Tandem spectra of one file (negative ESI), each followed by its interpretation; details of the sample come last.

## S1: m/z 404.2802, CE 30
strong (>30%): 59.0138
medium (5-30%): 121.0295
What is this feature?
Ion formula C24H38NO4-; adduct and structure open. RT = 164 s.
Peak formulas, by exact mass: 121.0295 C7H5O2- | 59.0138 C2H3O2-

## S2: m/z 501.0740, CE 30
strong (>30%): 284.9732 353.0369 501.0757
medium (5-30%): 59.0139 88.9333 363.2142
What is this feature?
Reads as metal adduct ion. RT = 165 s

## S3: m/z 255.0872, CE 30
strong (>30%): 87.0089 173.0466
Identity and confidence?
Ion formula C12H15O6-; adduct and structure open. This scan alone may not settle the call. The spectrum may be mixed. RT = 165 s

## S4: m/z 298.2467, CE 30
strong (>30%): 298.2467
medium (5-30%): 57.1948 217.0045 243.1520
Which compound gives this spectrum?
Best ion formula, uncertain: C18H33O3-. What was isolated is the M+1 isotope of that ion. RT = 165 s

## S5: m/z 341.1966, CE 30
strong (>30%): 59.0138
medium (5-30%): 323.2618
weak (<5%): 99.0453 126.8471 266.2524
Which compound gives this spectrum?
Ion formula C18H29O6-; adduct and structure open. This scan alone may not settle the call. The spectrum may be mixed. RT = 165 s.
Chance of each structure for C17H28O4 [M+HCOO]-: tanacetol B, C=C1CC(OC(C)=O)C=C(C)CCC(C(C)(C)O)CC1O 0.21 | C=C1CCC=C(COC(C)=O)CCC(C(C)C)C(O)C1O 0.08 | not listed 0.71
Peak formulas, by exact mass: 59.0138 C2H3O2-

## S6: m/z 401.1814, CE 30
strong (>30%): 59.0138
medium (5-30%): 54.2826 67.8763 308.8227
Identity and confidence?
Ion formula C19H29O9-; adduct and structure open. This scan alone may not settle the call. The spectrum may be mixed. RT = 165 s.
Peak formulas, by exact mass: 59.0138 C2H3O2-

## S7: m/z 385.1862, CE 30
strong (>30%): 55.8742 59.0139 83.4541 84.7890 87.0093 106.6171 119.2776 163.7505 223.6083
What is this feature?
Ion formula C19H29O8-; adduct and structure open. Some main peaks are unassigned, so the spectrum may be mixed. The spectrum may be mixed. RT = 166 s

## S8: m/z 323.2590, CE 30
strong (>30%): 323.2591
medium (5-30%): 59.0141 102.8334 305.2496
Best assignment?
Best ion formula, uncertain: C20H35O3-. This scan alone may not settle the call. RT = 166 s

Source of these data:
Organism or sample type: Caenorhabditis elegans
Acquired on: Thermo Orbitrap ID-X Tribrid
This injection: time: day 1 adult; material: whole worms (day 1 adults); medium: NGM plates with OP50, 51 mM NaCl; method: negative mode lipidomics, C18; genotype: wild type; sample source: C.Elegans tissue
Data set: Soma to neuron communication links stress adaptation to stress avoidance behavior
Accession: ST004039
